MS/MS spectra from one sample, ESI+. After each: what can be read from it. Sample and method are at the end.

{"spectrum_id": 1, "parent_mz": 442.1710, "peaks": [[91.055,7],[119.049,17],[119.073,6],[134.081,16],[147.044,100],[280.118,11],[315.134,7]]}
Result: Best ion formula, uncertain: C20H28NO10+. CE 27.5.
Annotated peaks: 280.118 C14H18NO5+ (C6H10O5 lost) | 147.044 C9H7O2+ | 134.081 C5H12NO3+ | 119.049 C8H7O+ | 91.055 C7H7+

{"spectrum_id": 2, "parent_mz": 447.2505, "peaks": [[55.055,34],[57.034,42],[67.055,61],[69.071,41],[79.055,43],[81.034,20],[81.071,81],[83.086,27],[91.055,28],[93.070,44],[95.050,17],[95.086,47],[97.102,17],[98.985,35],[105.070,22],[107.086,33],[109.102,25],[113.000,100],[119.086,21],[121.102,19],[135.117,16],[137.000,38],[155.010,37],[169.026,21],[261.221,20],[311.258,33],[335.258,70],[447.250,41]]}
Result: Best ion formula, uncertain: C22H40O7P+. CE 27.5.
Structure candidates for C22H39O7P [M+H]+, most likely first: 17% CCC=CCC=CCC=CCCCCCCCC(=O)OCC(O)COP(=O)(O)OC (in silico) | 83% something else
Annotated peaks: 447.250 C22H40O7P+ precursor | 335.258 C21H35O3+ (CH5O4P lost) | 311.258 C19H35O3+ (C3H5O4P lost) | 261.221 C18H29O+ (C4H11O6P lost) | 169.026 C4H10O5P+ | 155.010 C3H8O5P+ | 137.000 C3H6O4P+ | 135.117 C10H15+ | 121.102 C9H13+ | 119.086 C9H11+ | 113.000 CH6O4P+ | 109.102 C8H13+ | 107.086 C8H11+ | 105.070 C8H9+ | 98.985 H4O4P+ | 97.102 C7H13+ | 95.086 C7H11+ | 95.050 C6H7O+ | 93.070 C7H9+ | 91.055 C7H7+ | 83.086 C6H11+ | 81.071 C6H9+ | 81.034 C5H5O+ | 79.055 C6H7+ | 69.071 C5H9+ | 67.055 C5H7+ | 57.034 C3H5O+ | 55.055 C4H7+

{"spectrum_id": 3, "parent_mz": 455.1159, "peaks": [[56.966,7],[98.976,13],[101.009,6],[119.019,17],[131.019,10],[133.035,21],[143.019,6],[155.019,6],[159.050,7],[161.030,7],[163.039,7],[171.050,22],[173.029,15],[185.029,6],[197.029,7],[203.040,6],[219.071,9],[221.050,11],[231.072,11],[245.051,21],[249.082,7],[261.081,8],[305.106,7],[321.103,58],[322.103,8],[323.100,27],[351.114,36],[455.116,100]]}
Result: No confident formula. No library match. CE 27.5.

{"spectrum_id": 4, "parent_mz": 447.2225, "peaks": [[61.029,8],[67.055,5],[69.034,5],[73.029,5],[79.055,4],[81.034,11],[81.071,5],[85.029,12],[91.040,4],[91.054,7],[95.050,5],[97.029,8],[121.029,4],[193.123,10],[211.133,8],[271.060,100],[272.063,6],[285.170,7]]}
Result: Fragments with one fitting formula: 95.050 C6H7O+, 91.054 C7H7+. No confident formula. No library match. CE 27.5.

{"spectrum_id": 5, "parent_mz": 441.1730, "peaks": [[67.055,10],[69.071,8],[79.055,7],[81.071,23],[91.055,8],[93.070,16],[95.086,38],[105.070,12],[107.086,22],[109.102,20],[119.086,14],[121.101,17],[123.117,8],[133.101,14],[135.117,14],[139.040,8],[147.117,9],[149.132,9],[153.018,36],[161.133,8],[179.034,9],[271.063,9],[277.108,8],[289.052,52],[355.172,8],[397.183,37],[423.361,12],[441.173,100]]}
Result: Best ion formula, uncertain: C19H30NaO10+. This spectrum alone may not be enough to confirm it. CE 27.5.
Annotated peaks: 441.173 C19H30NaO10+ precursor | 397.183 C18H30NaO8+ (CO2 lost) | 289.052 C9H14NaO9+ (C10H16O lost) | 179.034 C9H7O4+ | 161.133 C12H17+ | 153.018 C7H5O4+ | 149.132 C11H17+ | 147.117 C11H15+ | 139.040 C7H7O3+ | 135.117 C10H15+ | 133.101 C10H13+ | 123.117 C9H15+ | 121.101 C9H13+ | 119.086 C9H11+ | 109.102 C8H13+ | 107.086 C8H11+ | 105.070 C8H9+ | 95.086 C7H11+ | 93.070 C7H9+ | 91.055 C7H7+ | 81.071 C6H9+ | 79.055 C6H7+ | 69.071 C5H9+ | 67.055 C5H7+

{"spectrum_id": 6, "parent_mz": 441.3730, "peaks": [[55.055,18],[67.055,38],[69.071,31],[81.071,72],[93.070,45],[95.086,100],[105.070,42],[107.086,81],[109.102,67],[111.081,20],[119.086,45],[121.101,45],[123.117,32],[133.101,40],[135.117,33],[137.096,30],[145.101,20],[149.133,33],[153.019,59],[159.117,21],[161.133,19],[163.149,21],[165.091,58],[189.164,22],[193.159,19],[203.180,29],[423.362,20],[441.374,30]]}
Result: Losses from the precursor: H2O to 423.362. Fragments with one fitting formula: 165.091 C10H13O2+, 161.133 C12H17+, 159.117 C12H15+, 149.133 C11H17+, 145.101 C11H13+, 137.096 C9H13O+, 135.117 C10H15+, 133.101 C10H13+, 123.117 C9H15+, 121.101 C9H13+, 119.086 C9H11+, 111.081 C7H11O+, 109.102 C8H13+, 107.086 C8H11+, 105.070 C8H9+, 95.086 C7H11+. No confident formula. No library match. CE 27.5.

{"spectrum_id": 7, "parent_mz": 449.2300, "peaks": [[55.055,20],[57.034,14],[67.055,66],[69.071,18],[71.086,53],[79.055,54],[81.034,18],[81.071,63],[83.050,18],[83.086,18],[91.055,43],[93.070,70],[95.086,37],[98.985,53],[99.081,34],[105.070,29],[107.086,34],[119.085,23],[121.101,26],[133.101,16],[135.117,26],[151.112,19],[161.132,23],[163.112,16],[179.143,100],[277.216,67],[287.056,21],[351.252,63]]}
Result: A weak lead: LPA 18:3;O, C21H37O8P, [M+H]+. CE 27.5.
Annotated peaks: 351.252 C21H35O4+ (H3PO4 lost) | 277.216 C18H29O2+ (C3H9O6P lost) | 179.143 C12H19O+ | 163.112 C11H15O+ | 161.132 C12H17+ | 151.112 C10H15O+ | 135.117 C10H15+ | 133.101 C10H13+ | 121.101 C9H13+ | 119.085 C9H11+ | 107.086 C8H11+ | 105.070 C8H9+ | 99.081 C6H11O+ | 98.985 H4O4P+ | 95.086 C7H11+ | 93.070 C7H9+ | 91.055 C7H7+ | 83.086 C6H11+ | 83.050 C5H7O+ | 81.071 C6H9+ | 81.034 C5H5O+ | 79.055 C6H7+ | 71.086 C5H11+ | 69.071 C5H9+ | 67.055 C5H7+ | 57.034 C3H5O+ | 55.055 C4H7+

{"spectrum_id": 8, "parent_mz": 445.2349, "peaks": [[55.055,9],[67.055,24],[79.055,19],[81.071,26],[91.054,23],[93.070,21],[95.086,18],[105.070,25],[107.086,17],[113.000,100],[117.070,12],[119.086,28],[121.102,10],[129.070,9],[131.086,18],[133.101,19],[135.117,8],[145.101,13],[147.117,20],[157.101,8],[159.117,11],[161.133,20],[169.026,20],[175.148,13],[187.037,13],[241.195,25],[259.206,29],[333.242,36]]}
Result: C22H38O7P+; most likely C22H37O7P as [M+H]+. No structure assigned. CE 27.5.
Structure candidates for C22H37O7P [M+H]+, most likely first: 8% CCC=CCC=CCC=CCC=CCCCCC(=O)OCC(O)COP(=O)(O)OC (in silico) | 3% CCC=CCC=CCC=CCC=CCCCCC(=O)OC(CO)COP(=O)(O)OC (in silico) | 89% something else
Annotated peaks: 333.242 C21H33O3+ (CH5O4P lost) | 259.206 C18H27O+ (C4H11O6P lost) | 241.195 C18H25+ | 187.037 C4H12O6P+ | 175.148 C13H19+ | 169.026 C4H10O5P+ | 161.133 C12H17+ | 159.117 C12H15+ | 157.101 C12H13+ | 147.117 C11H15+ | 145.101 C11H13+ | 135.117 C10H15+ | 133.101 C10H13+ | 131.086 C10H11+ | 129.070 C10H9+ | 121.102 C9H13+ | 119.086 C9H11+ | 117.070 C9H9+ | 113.000 CH6O4P+ | 107.086 C8H11+ | 105.070 C8H9+ | 95.086 C7H11+ | 93.070 C7H9+ | 91.054 C7H7+ | 81.071 C6H9+ | 79.055 C6H7+ | 67.055 C5H7+ | 55.055 C4H7+

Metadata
Organism listed for the study: Indigofera bungeana
Acquired on: Q Exactive
Study: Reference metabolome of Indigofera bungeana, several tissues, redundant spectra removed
